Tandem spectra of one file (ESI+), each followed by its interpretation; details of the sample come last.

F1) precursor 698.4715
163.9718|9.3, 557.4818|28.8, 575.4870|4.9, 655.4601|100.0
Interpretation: Composition C36H70NNaO8P+; not identified further. This scan alone may not settle the call. Retention time: 1088 s.

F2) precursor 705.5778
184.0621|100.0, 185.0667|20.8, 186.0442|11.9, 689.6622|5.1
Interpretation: Ion formula probably C40H82O7P+. This scan alone may not settle the call. Some main peaks are unassigned, so the spectrum may be mixed. Retention time: 1101 s.

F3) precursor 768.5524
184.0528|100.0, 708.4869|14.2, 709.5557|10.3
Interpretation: Ion formula probably C43H79NO8P+. This scan alone may not settle the call. Retention time: 1071 s.

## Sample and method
Species: Homo sapiens
Mass spectrometer: LTQ Velos ETD
Material: blood plasma
Method: LC-MS/MS lipidomics, positive mode
Title: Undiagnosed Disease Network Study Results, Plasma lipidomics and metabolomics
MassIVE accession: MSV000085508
